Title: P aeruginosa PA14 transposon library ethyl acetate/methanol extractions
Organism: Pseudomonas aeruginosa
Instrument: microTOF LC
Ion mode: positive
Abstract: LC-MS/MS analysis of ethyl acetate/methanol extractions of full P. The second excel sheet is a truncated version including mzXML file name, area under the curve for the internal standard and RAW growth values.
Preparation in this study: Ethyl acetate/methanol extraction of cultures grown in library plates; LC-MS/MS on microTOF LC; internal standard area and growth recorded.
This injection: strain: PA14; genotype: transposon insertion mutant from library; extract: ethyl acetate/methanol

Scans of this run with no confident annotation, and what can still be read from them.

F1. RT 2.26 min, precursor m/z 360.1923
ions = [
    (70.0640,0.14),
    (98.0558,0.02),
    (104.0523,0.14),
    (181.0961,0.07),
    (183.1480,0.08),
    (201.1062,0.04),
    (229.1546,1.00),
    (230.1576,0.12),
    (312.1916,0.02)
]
Fragments: 229.1546 C11H21N2O3+, 201.1062 C9H17N2OS+, 183.1480 C10H19N2O+, 181.0961 C9H13N2O2+, 104.0523 C4H10NS+, 70.0640 C4H8N+. Likely formula C16H29N3O4S ([M+H]+, ion C16H30N3O4S+). Confidence 0.91.
Chance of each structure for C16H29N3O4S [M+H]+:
  0.26 Met-Pro-Ile, CCC(C)C(NC(=O)C1CCCN1C(=O)C(N)CCSC)C(=O)O
  0.21 Met-Pro-Leu, CSCCC(N)C(=O)N1CCCC1C(=O)NC(CC(C)C)C(=O)O
  0.53 other

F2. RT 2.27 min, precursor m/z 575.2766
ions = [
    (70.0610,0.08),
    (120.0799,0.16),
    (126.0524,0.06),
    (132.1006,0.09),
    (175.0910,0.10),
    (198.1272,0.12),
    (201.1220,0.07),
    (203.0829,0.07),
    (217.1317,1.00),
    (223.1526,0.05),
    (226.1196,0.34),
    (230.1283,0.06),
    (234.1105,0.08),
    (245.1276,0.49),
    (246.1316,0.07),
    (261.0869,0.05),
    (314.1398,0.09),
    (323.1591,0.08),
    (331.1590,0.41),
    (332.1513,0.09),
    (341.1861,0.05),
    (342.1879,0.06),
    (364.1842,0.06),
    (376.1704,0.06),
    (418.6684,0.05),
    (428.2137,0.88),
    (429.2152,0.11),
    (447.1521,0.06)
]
Likely NC(=O)CCC(NC(=O)C1CCCN1C(=O)C1CCCN1C(=O)C(N)Cc1ccccc1)C(=O)NC(CO)C(=O)O or a close isomer (C27H38N6O8, [M+H]+). Likely class: Polypeptides. Confidence 0.74.
Chance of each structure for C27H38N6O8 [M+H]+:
  0.74 NC(=O)CCC(NC(=O)C1CCCN1C(=O)C1CCCN1C(=O)C(N)Cc1ccccc1)C(=O)NC(CO)C(=O)O
  0.26 other

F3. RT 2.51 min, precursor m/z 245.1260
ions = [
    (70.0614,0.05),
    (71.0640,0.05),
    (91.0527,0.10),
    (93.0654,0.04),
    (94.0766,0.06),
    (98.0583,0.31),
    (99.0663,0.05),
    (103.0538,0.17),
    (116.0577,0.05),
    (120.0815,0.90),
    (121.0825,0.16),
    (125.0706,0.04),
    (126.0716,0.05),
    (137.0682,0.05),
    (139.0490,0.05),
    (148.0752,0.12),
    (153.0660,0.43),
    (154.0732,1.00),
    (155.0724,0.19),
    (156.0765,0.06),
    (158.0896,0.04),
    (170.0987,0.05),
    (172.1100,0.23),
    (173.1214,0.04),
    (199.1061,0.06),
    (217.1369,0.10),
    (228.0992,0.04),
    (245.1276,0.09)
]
Assigned ions: 172.1100 C12H14N+, 153.0660 C7H9N2O2+, 120.0815 C8H10N+, 98.0583 C5H8NO+. Likely cyclo(L-Phe-D-Pro), O=C1NC(Cc2ccccc2)C(=O)N2CCCC12 or a close isomer (C14H16N2O2, [M+H]+). Likely class: Carboxylic acids and derivatives. Confidence 0.82.
Chance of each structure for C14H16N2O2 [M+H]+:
  0.82 cyclo(L-Phe-D-Pro), O=C1NC(Cc2ccccc2)C(=O)N2CCCC12
  0.18 other

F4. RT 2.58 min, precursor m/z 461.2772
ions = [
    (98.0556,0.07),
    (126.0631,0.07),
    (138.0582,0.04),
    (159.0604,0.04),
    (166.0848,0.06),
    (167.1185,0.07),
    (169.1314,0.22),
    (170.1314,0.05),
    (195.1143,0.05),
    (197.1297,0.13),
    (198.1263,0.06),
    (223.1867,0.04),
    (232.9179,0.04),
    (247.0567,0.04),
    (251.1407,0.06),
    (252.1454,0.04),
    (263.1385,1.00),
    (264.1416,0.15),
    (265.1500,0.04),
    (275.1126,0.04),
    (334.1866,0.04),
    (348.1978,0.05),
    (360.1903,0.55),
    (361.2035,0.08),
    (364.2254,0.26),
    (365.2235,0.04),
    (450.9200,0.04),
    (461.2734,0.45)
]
Likely formula C22H38N4O5 ([M+Na]+, ion C22H38N4NaO5+). This ion alone may not settle the call. Confidence 0.77.

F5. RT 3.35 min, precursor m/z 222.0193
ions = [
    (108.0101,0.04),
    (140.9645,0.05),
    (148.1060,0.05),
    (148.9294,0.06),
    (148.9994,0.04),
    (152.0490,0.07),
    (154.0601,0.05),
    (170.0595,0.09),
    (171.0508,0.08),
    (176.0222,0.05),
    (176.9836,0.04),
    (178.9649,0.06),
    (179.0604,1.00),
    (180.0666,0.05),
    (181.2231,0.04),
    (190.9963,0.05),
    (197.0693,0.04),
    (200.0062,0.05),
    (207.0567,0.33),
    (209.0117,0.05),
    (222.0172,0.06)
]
Likely metal adduct ion. A better scan would help confirm this. Confidence 0.57.

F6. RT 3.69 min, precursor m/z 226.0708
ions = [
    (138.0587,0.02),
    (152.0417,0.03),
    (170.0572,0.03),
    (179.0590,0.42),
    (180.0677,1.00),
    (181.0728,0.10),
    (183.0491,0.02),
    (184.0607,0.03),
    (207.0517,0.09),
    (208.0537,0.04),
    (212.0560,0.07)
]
[M+H]+ of C13H8N2O2, probably phenazine-1-carboxylic acid, O=C(O)c1cccc2nc3ccccc3nc12. Likely class: Diazanaphthalenes. What was isolated is the M+1 isotope of that ion. Confidence 0.84.

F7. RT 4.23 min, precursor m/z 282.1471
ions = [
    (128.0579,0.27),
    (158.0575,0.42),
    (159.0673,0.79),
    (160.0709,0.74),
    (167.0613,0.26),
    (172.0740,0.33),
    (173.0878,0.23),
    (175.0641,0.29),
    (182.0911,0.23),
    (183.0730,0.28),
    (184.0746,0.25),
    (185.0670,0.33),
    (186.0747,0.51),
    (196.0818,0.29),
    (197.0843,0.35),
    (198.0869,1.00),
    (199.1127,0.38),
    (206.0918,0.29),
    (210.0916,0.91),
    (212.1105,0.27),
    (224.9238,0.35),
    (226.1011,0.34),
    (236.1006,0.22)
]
Tentative composition C18H20NO2+. A better scan would help confirm this. Much of the strong signal is not assigned to this ion.

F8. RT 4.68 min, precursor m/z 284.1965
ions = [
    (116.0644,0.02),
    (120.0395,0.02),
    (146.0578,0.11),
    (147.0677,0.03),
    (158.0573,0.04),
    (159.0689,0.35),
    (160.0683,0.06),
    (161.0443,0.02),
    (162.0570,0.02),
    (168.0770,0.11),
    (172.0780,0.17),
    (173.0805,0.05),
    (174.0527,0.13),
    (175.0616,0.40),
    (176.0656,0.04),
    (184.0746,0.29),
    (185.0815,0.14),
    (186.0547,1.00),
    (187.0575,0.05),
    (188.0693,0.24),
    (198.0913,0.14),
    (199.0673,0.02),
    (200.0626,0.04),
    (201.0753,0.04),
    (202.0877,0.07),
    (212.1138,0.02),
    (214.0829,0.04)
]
Probably not a sample metabolite as such: calcium adduct ion, CaC13H30N3O+. Confidence 0.91.

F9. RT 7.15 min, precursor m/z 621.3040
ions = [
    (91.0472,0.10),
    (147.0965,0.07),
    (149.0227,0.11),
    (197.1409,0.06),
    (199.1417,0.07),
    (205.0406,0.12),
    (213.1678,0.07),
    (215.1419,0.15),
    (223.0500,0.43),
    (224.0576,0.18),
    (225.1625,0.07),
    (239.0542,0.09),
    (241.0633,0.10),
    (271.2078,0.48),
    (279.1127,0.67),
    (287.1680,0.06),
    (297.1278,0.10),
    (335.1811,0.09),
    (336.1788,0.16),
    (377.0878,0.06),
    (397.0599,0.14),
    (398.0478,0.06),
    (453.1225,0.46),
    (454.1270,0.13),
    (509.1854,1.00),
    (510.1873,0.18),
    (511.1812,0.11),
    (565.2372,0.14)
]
Mass differences fit C4H8 to 565.2372. Tentatively CC(C)(C)c1ccc(OP2OCC3(CO2)COP(=O)(Oc2ccc(C(C)(C)C)cc2C(C)(C)C)OC3)c(C(C)(C)C)c1 or a related isomer (C33H50O7P2, [M+H]+). Confidence 0.50.
Chance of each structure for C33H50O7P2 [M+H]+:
  0.13 CC(C)(C)c1ccc(OP2OCC3(CO2)COP(=O)(Oc2ccc(C(C)(C)C)cc2C(C)(C)C)OC3)c(C(C)(C)C)c1
  0.87 other
